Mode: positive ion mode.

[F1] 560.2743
187.1080=100.0 = C8H15N2O3+
215.1394=29.6 = C10H19N2O3+
243.1342=27.2 = C11H19N2O4+
104.0534=15.4
86.0971=14.6 = C5H12N+
245.1136=9.4 = C10H17N2O5+
225.1237=7.1 = C11H17N2O3+
318.1490=5.8
197.1289=5.2 = C10H17N2O2+
156.0770=4.5 = C6H10N3O2+
116.0711=3.9
84.0815=3.8
102.0555=3.8
110.0718=3.5
287.1508=3.5
202.0827=3.2
269.1400=3.0
171.1131=2.9
Best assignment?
Best ion formula, uncertain: C27H38N5O8+. Another ion of the same compound would help confirm this. Eluted at 541 s.

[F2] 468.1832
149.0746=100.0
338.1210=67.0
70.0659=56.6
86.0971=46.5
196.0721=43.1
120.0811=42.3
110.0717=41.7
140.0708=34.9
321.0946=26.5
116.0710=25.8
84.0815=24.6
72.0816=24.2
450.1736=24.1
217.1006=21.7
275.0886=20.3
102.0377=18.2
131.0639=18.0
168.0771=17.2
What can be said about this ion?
Neutral losses: H2O to 450.1736. By mass alone: 168.0771 C7H10N3O2+, 120.0811 C8H10N+, 116.0710 C5H10NO2+, 110.0717 C5H8N3+, 86.0971 C5H12N+, 84.0815 C5H10N+, 72.0816 C4H10N+, 70.0659 C4H8N+. Commonly read as 120.0811 (phenylalanine immonium), 110.0717 (histidine immonium), 86.0971 (leucine or isoleucine immonium), though other structures fit. Eluted at 545 s.

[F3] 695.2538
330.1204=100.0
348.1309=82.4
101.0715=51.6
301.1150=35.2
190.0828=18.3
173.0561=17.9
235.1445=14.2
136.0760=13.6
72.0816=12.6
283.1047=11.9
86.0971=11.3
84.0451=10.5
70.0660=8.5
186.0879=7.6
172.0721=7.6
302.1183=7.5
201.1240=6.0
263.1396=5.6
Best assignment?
The ion at 348.1309 would be the monomer if this is a proton-bound dimer. By mass alone: 173.0561 C6H9N2O4+, 172.0721 C6H10N3O3+, 101.0715 C4H9N2O+, 86.0971 C5H12N+, 84.0451 C4H6NO+, 72.0816 C4H10N+, 70.0660 C4H8N+. Candidate ion formulas, none certain: C27H44N4O15P+ 0.09. Eluted at 568 s.

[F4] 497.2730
223.1557=100.0
268.0789=99.5
367.1476=89.2
110.0718=67.6 = C5H8N3+
251.1507=49.4
147.0590=31.3
479.2004=24.0
136.0760=23.5 = C8H10NO+
70.0660=22.1 = C4H8N+
219.0801=17.2 = C14H9N3+•
86.0971=16.4 = C5H12N+
72.0816=12.0 = C4H10N+
138.0665=10.1 = C6H8N3O+
178.1344=10.0 = C10H16N3+
348.1668=10.0 = C16H22N5O4+
149.0747=9.8
366.1750=8.7
497.2756=8.6 = C22H37N6O7+ (precursor)
Annotation?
Ion C22H37N6O7+, likely [M+H]+ of C22H36N6O7; structure open. This scan alone may not settle the call. Eluted at 502 s.

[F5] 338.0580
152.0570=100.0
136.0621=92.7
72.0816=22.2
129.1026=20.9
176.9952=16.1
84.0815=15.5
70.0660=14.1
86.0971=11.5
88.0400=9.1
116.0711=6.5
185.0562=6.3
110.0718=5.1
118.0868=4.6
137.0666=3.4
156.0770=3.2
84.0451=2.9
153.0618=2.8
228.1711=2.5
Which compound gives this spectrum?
By mass alone: 116.0711 C5H10NO2+, 110.0718 C5H8N3+, 88.0400 C3H6NO2+, 86.0971 C5H12N+, 84.0815 C5H10N+, 72.0816 C4H10N+, 70.0660 C4H8N+. Commonly read as 84.0815 (lysine or pipecolate immonium), though other structures fit. Eluted at 489 s.

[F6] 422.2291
132.0845=100.0
211.1447=72.0 = C11H19N2O2+
86.0971=45.4 = C5H12N+
84.0815=36.8 = C5H10N+
116.0711=21.5 = C5H10NO2+
70.0660=19.0 = C4H8N+
72.0816=17.0 = C4H10N+
229.1551=16.6 = C11H21N2O3+
110.0718=11.5 = C5H8N3+
120.0812=11.3 = C8H10N+
239.1394=10.0 = C12H19N2O3+
156.0769=7.5 = C6H10N3O2+
130.0866=6.7 = C6H12NO2+
130.0503=6.1 = C5H8NO3+
150.0916=6.1 = C9H12NO+
166.0866=5.8 = C9H12NO2+
98.0607=5.2 = C5H8NO+
404.2146=5.1
Best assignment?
Ion C21H32N3O6+, likely [M+H]+ of C21H31N3O6; structure open. Eluted at 555 s.

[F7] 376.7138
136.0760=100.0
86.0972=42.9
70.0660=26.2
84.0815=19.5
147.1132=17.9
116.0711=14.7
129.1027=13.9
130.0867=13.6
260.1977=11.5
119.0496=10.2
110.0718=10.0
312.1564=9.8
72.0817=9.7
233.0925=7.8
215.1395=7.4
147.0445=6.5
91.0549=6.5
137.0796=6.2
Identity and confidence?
By mass alone: 147.1132 C6H15N2O2+, 116.0711 C5H10NO2+, 110.0718 C5H8N3+, 91.0549 C7H7+, 86.0972 C5H12N+, 84.0815 C5H10N+, 72.0817 C4H10N+, 70.0660 C4H8N+. Commonly read as 86.0972 (leucine or isoleucine immonium), 84.0815 (lysine or pipecolate immonium), 70.0660 (proline immonium), though other structures fit. Eluted at 510 s.

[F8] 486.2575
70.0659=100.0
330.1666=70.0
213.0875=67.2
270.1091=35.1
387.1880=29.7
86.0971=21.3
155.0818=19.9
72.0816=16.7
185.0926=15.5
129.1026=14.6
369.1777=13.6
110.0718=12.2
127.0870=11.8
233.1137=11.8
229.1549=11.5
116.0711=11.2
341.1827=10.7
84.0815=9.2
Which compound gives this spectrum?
By mass alone: 116.0711 C5H10NO2+, 110.0718 C5H8N3+, 86.0971 C5H12N+, 84.0815 C5H10N+, 72.0816 C4H10N+, 70.0659 C4H8N+. Commonly read as 86.0971 (leucine or isoleucine immonium), 70.0659 (proline immonium), though other structures fit. Candidate ion formulas, none certain: C21H36N5O8+ 0.18; C24H37N3NaO6+ 0.16. Eluted at 506 s.

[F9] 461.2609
187.1444=100.0 = C9H19N2O2+
86.0971=64.6 = C5H12N+
229.1186=49.7 = C10H17N2O4+
215.1395=43.1 = C10H19N2O3+
201.1239=33.5 = C9H17N2O3+
183.1133=33.4 = C9H15N2O2+
74.0608=30.9 = C3H8NO+
72.0816=22.4 = C4H10N+
70.0659=19.4 = C4H8N+
173.1289=18.9 = C8H17N2O2+
233.1500=11.8 = C10H21N2O4+
243.1344=11.7 = C11H19N2O4+
118.0867=11.2 = C5H12NO2+
219.1344=10.4 = C9H19N2O4+
197.1289=10.2 = C10H17N2O2+
101.0715=9.2 = C4H9N2O+
102.0555=9.1 = C4H8NO2+
84.0451=7.7 = C4H6NO+
What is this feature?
Ion C20H37N4O8+, likely [M+H]+ of C20H36N4O8; structure open. Eluted at 538 s.

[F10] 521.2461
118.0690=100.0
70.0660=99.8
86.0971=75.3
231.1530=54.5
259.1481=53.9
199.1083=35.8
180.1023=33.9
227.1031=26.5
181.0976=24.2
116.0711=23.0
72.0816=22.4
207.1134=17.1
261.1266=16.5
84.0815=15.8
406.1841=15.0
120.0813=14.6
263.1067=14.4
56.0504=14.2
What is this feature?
By mass alone: 120.0813 C8H10N+, 116.0711 C5H10NO2+, 86.0971 C5H12N+, 84.0815 C5H10N+, 72.0816 C4H10N+, 70.0660 C4H8N+, 56.0504 C3H6N+. Commonly read as 86.0971 (leucine or isoleucine immonium), 84.0815 (lysine or pipecolate immonium), 70.0660 (proline immonium), though other structures fit. Eluted at 534 s.

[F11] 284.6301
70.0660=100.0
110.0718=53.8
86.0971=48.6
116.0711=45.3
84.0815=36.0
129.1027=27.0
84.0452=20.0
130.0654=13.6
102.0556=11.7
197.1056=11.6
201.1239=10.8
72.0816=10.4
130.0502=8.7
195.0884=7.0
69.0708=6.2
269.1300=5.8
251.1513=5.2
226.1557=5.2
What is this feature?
By mass alone: 84.0815 C5H10N+, 84.0452 C4H6NO+, 72.0816 C4H10N+, 70.0660 C4H8N+, 69.0708 C5H9+. Commonly read as 84.0815 (lysine or pipecolate immonium), 84.0452 (glutamate or glutamine fragment), 70.0660 (proline immonium), though other structures fit. Eluted at 486 s.

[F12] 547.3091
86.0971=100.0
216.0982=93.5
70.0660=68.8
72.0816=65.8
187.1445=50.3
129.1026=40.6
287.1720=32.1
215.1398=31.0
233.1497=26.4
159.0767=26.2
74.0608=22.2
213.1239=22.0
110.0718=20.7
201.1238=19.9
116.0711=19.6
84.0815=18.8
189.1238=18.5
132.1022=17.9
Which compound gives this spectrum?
By mass alone: 159.0767 C6H11N2O3+, 116.0711 C5H10NO2+, 110.0718 C5H8N3+, 86.0971 C5H12N+, 84.0815 C5H10N+, 74.0608 C3H8NO+, 72.0816 C4H10N+, 70.0660 C4H8N+. Commonly read as 110.0718 (histidine immonium), 86.0971 (leucine or isoleucine immonium), 84.0815 (lysine or pipecolate immonium), though other structures fit. Candidate ion formulas, none certain: C23H43N6O9+ 0.09. Eluted at 537 s.

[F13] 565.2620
101.0715=100.0 = C4H9N2O+
70.0660=59.5 = C4H8N+
120.0812=57.0 = C8H10N+
86.0972=52.5 = C5H12N+
173.0562=43.1 = C6H9N2O4+
72.0816=42.0 = C4H10N+
201.1240=41.8 = C9H17N2O3+
190.0828=41.0 = C6H12N3O4+
301.1151=32.0 = C11H17N4O6+
84.0451=28.5 = C4H6NO+
110.0718=25.6 = C5H8N3+
172.0721=24.1 = C6H10N3O3+
145.0611=20.0 = C5H9N2O3+
283.1044=18.6
84.0816=17.5 = C5H10N+
116.0711=16.9 = C5H10NO2+
104.0534=15.6
129.1026=14.2 = C6H13N2O+
Annotation?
Composition C25H37N6O9+; not identified further. This scan alone may not settle the call. Eluted at 550 s.

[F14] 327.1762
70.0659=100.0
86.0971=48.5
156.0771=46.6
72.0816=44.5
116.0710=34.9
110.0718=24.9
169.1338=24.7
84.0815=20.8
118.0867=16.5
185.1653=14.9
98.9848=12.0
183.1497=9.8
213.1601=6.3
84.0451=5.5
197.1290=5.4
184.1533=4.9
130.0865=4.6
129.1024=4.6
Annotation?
By mass alone: 156.0771 C6H10N3O2+, 118.0867 C5H12NO2+, 116.0710 C5H10NO2+, 110.0718 C5H8N3+, 86.0971 C5H12N+, 84.0815 C5H10N+, 84.0451 C4H6NO+, 72.0816 C4H10N+, 70.0659 C4H8N+. Commonly read as 110.0718 (histidine immonium), 86.0971 (leucine or isoleucine immonium), 84.0815 (lysine or pipecolate immonium), though other structures fit. Eluted at 501 s.

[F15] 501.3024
86.0971=100.0 = C5H12N+
70.0659=77.3 = C4H8N+
200.1398=69.6 = C9H18N3O2+
129.1026=61.1 = C6H13N2O+
157.0975=51.4 = C7H13N2O2+
271.1406=49.6 = C11H19N4O4+
87.0559=48.6 = C3H7N2O+
72.0816=45.4 = C4H10N+
228.1347=29.1 = C10H18N3O3+
84.0815=23.7 = C5H10N+
120.0812=22.8 = C8H10N+
116.0711=22.5 = C5H10NO2+
110.0718=22.1 = C5H8N3+
156.0769=17.4 = C6H10N3O2+
177.1024=13.6 = C10H13N2O+
501.3044=11.9 = C22H41N6O7+ (precursor)
173.0924=11.8 = C7H13N2O3+
183.1134=11.7 = C9H15N2O2+
Which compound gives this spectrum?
Best ion formula, uncertain: C22H41N6O7+. This scan alone may not settle the call. Eluted at 545 s.

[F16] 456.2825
242.1502=100.0 = C11H20N3O3+
171.1131=38.0 = C8H15N2O2+
86.0971=29.2 = C5H12N+
313.2241=27.4 = C15H29N4O3+
116.0711=23.6 = C5H10NO2+
70.0660=21.9 = C4H8N+
72.0816=19.9 = C4H10N+
143.1183=14.6 = C7H15N2O+
197.1291=13.7 = C10H17N2O2+
215.1396=7.9 = C10H19N2O3+
228.1348=7.5 = C10H18N3O3+
84.0815=5.1 = C5H10N+
200.1399=5.0 = C9H18N3O2+
110.0718=4.5 = C5H8N3+
341.2194=4.4 = C16H29N4O4+
229.1552=4.3 = C11H21N2O3+
201.1239=4.2 = C9H17N2O3+
129.1027=3.6
Best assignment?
Ion C21H38N5O6+, likely [M+H]+ of C21H37N5O6; structure open. This scan alone may not settle the call. Eluted at 525 s.

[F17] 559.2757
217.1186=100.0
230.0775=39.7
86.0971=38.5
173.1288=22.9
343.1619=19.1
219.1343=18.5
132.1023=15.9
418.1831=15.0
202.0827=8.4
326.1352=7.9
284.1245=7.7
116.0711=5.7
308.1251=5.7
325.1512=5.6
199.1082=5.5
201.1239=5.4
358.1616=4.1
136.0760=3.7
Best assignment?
By mass alone: 116.0711 C5H10NO2+, 86.0971 C5H12N+. Eluted at 497 s.

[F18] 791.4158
86.0972=100.0 = C5H12N+
126.0554=67.9 = C6H8NO2+
199.1811=54.5 = C11H23N2O+
227.1759=35.0 = C12H23N2O2+
204.0872=34.6 = C8H14NO5+
344.1575=29.8
173.0925=21.4 = C7H13N2O3+
351.1674=20.9
74.0609=19.7 = C3H8NO+
273.1203=19.0
84.0452=16.5 = C4H6NO+
172.0721=16.0 = C6H10N3O3+
255.1093=14.9
327.1306=14.8
369.1773=13.3
168.0658=12.9 = C8H10NO3+
138.0554=12.8 = C7H8NO2+
256.0931=12.3 = C10H14N3O5+
Annotation?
Ion C33H59N8O14+, likely [M+H]+ of C33H58N8O14; structure open. Eluted at 494 s.

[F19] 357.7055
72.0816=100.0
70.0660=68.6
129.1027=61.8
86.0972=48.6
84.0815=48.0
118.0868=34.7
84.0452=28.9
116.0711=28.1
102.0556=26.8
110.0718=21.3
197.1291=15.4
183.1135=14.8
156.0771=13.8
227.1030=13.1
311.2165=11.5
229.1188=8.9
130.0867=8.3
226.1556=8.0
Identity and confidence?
By mass alone: 156.0771 C6H10N3O2+, 118.0868 C5H12NO2+, 116.0711 C5H10NO2+, 110.0718 C5H8N3+, 102.0556 C4H8NO2+, 86.0972 C5H12N+, 84.0815 C5H10N+, 84.0452 C4H6NO+, 72.0816 C4H10N+, 70.0660 C4H8N+. Commonly read as 110.0718 (histidine immonium), 86.0972 (leucine or isoleucine immonium), 84.0815 (lysine or pipecolate immonium), though other structures fit. Eluted at 493 s.

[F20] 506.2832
173.1288=100.0 = C8H17N2O2+
270.1454=100.0 = C12H20N3O4+
159.1131=79.5 = C7H15N2O2+
201.1239=71.9 = C9H17N2O3+
187.1082=54.4 = C8H15N2O3+
72.0816=47.4 = C4H10N+
288.1560=40.9 = C12H22N3O5+
70.0660=37.3 = C4H8N+
86.0971=24.3 = C5H12N+
120.0660=12.3 = C4H10NO3+
60.0452=11.8 = C2H6NO+
116.0711=9.7 = C5H10NO2+
219.1342=8.9 = C9H19N2O4+
84.0815=8.4 = C5H10N+
110.0718=8.2 = C5H8N3+
141.1024=7.8 = C7H13N2O+
341.2190=7.7
136.0760=6.8 = C8H10NO+
Annotation?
Ion C21H40N5O9+, likely [M+H]+ of C21H39N5O9; structure open. Eluted at 504 s.

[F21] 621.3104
203.1032=100.0 = C8H15N2O4+
231.0980=89.0 = C9H15N2O5+
74.0608=50.5 = C3H8NO+
242.1139=50.4 = C10H16N3O4+
233.1501=48.3 = C10H21N2O4+
70.0660=39.0 = C4H8N+
185.0927=38.7 = C8H13N2O3+
215.1395=34.4 = C10H19N2O3+
288.1197=34.3 = C11H18N3O6+
159.0769=26.2 = C6H11N2O3+
270.1093=21.2 = C11H16N3O5+
86.0971=21.1 = C5H12N+
224.1035=21.1 = C10H14N3O3+
298.1765=16.0
355.1985=15.4
373.2088=14.9
371.1566=14.3
168.0656=12.7 = C8H10NO3+
Best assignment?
Best ion formula, uncertain: C25H45N6O12+. Eluted at 487 s.

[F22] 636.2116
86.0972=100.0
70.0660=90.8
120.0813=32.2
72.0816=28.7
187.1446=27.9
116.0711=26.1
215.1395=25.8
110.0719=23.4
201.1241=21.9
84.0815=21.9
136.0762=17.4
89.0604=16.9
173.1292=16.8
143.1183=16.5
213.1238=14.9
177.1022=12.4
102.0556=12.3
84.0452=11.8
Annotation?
By mass alone: 120.0813 C8H10N+, 116.0711 C5H10NO2+, 110.0719 C5H8N3+, 102.0556 C4H8NO2+, 89.0604 C4H9O2+, 86.0972 C5H12N+, 84.0815 C5H10N+, 84.0452 C4H6NO+, 72.0816 C4H10N+, 70.0660 C4H8N+. Commonly read as 120.0813 (phenylalanine immonium), 110.0719 (histidine immonium), 89.0604 (polyethylene glycol unit), though other structures fit. Eluted at 546 s.

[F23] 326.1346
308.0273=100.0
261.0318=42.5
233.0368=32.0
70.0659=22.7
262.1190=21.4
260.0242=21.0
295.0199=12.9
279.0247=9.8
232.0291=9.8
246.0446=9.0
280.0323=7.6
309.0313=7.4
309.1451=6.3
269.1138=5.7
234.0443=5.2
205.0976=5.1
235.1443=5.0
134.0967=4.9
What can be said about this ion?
Best ion formula, uncertain: C14H20N3O6+. This scan alone may not settle the call. Much of the strong signal is not assigned to this ion. Eluted at 534 s.

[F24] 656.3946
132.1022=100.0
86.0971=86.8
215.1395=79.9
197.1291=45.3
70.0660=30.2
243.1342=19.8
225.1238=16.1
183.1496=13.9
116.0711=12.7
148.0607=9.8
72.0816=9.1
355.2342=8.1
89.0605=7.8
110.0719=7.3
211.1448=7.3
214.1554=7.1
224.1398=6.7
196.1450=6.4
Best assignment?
By mass alone: 116.0711 C5H10NO2+, 110.0719 C5H8N3+, 89.0605 C4H9O2+, 86.0971 C5H12N+, 72.0816 C4H10N+, 70.0660 C4H8N+. Commonly read as 86.0971 (leucine or isoleucine immonium), 70.0660 (proline immonium), though other structures fit. Eluted at 543 s.

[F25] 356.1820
114.0666=100.0 = C4H8N3O+
148.1124=17.6 = C10H14N+
86.0971=12.6 = C5H12N+
70.0660=8.5 = C4H8N+
84.0815=7.8 = C5H10N+
110.0718=6.6 = C5H8N3+
356.1813=6.0 = C16H26N3O6+ (precursor)
268.2026=5.4 = C14H26N3O2+ (loss of C2O4)
310.2132=5.1
116.0710=4.4
314.2082=4.0
253.1374=3.8
72.0816=3.5
338.1722=3.2
132.1024=3.2
156.0771=2.9
197.1292=2.7
198.0881=2.1
Which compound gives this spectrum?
Composition C16H26N3O6+; not identified further. This scan alone may not settle the call. Eluted at 549 s.

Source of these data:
Organism: Mus musculus
Instrument: Q-Exactive
Study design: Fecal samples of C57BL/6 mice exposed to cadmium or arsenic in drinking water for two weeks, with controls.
Time: 2 weeks exposure
Material: feces
Method: nanoLC Q-Exactive positive DDA
Strain: C57BL/6
Medium: drinking water
Title: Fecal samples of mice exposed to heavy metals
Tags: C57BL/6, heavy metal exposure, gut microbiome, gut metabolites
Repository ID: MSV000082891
